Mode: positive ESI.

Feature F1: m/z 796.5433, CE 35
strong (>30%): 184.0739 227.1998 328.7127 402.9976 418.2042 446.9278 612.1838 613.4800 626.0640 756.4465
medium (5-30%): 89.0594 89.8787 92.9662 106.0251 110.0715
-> Ion formula probably C42H80NNaO9P+. A better scan would help confirm this. RT 3.4 min.

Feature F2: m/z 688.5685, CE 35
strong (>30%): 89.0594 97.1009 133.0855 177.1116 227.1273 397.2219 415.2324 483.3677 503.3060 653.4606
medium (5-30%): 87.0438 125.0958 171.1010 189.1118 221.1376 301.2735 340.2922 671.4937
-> Low-mass fragments fit 171.1010 C9H15O3+, 125.0958 C8H13O+, 97.1009 C7H13+, 89.0594 C4H9O2+, 87.0438 C4H7O2+. Formula: undetermined. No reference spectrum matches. The spectrum may be mixed. RT 3.4 min.

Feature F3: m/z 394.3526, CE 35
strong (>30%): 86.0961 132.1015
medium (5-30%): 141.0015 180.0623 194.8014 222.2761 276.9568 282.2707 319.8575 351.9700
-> Low-mass fragments fit 132.1015 C6H14NO2+, 86.0961 C5H12N+. Formula: undetermined. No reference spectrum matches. RT 3.3 min.

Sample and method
Source: Homo sapiens
MS platform: Obitrap ID-X Tribrid
Sample metadata: decomposition stage: Fresh; clinical group: deceased body donor; material: tibial bone; time: 2-10 days (fresh, pre-placement); method: reversed-phase C18, positive ESI, lipidomics
Data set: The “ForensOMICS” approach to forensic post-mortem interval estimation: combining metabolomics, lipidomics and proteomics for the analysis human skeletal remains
